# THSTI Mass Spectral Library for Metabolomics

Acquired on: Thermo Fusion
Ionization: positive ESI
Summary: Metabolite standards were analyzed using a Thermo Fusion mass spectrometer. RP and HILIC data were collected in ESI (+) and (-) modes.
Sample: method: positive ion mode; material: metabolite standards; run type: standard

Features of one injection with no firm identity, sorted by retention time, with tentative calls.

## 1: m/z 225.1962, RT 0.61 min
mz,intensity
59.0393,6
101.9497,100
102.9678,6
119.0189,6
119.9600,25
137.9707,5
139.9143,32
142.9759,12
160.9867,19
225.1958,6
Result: The ion is C13H25N2O+. This scan alone may not settle the call. Some main peaks are unassigned, so the spectrum may be mixed.

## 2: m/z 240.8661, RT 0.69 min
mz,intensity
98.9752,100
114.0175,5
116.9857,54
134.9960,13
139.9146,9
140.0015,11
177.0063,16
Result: Likely inorganic or metal-containing ion. (p = 0.65)

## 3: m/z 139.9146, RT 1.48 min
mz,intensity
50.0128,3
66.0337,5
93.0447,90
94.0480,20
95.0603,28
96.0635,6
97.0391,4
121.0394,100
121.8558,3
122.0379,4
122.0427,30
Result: No confident formula. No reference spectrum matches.

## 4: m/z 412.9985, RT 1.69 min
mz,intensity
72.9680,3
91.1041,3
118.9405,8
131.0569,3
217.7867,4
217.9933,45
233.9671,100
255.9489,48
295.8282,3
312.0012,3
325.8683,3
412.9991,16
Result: Likely inorganic or metal-containing ion. (p = 0.80)

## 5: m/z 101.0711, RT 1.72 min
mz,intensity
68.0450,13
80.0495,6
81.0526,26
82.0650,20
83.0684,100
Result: No confident formula. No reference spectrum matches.

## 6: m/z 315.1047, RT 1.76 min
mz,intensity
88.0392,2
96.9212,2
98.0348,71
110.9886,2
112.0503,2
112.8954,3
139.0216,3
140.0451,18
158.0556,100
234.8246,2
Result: Possibly a dimer of the ion at 158.0556. Candidate ion formulas, none certain: C10H15N6O6+ 0.53. The first would be C10H14N6O6 as [M+H]+. If C10H15N6O6+: fragments: 158.0556 C5H8N3O3+, 140.0451 C5H6N3O2+, 98.0348 C3H4N3O+. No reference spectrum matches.

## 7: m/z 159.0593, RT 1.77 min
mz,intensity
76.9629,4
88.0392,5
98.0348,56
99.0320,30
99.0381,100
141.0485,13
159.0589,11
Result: Neutral losses: H2O to 141.0485, C2H4O2 to 99.0381. No confident formula. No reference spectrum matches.

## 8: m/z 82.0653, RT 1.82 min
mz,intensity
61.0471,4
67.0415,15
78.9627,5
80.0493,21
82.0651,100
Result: Likely formula C5H7N ([M+H]+, ion C5H8N+).

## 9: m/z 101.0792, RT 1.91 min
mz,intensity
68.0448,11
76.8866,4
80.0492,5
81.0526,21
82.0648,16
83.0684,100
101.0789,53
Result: Best ion formula, uncertain: C5H10NO+. The selected precursor is its M+1 isotope peak.

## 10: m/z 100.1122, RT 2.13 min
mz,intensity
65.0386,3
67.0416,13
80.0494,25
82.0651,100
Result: Best ion formula, uncertain: C6H14N+. Some main peaks are unassigned, so the spectrum may be mixed.

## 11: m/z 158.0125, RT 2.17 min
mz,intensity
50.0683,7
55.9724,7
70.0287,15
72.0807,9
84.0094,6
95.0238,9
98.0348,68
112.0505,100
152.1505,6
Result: By mass alone: 98.0348 C3H4N3O+, 95.0238 C4H3N2O+, 70.0287 C3H4NO+. No confident formula. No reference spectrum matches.

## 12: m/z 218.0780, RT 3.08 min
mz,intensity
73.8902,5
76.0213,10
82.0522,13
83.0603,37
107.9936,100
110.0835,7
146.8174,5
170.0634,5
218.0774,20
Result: By mass alone: 83.0603 C4H7N2+. Candidate ion formulas, none certain: C8H16N3S2+ 0.29. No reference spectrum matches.

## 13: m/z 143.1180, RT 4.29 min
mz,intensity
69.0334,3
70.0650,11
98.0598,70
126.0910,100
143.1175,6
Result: Likely 1-(3-aminopropyl)pyrrolidin-2-one, NCCCN1CCCC1=O (C7H14N2O, [M+H]+). Class: Pyrrolidines. (p = 0.77).
Fragment ions: 143.1175 precursor; 126.0910 C7H12NO+ loss of NH3; 98.0598 C5H8NO+ loss of C2H7N; 70.0650 C4H8N+ pyrrolinium (proline/pyrrolidine immonium)
Candidates for C7H14N2O [M+H]+, with the chance of each: 0.77 1-(3-aminopropyl)pyrrolidin-2-one, NCCCN1CCCC1=O; 0.23 other

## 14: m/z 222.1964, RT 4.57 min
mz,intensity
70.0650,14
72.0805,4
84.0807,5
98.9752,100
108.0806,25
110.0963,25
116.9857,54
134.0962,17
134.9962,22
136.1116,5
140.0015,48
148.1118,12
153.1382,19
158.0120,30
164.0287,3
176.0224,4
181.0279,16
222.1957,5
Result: Best ion formula, uncertain: C13H24N3+. The call may need more than this one scan. Some main peaks are unassigned, so the spectrum may be mixed.

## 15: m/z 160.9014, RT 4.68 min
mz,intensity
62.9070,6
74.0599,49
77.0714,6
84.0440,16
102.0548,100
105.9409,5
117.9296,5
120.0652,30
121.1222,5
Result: No confident formula. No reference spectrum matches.
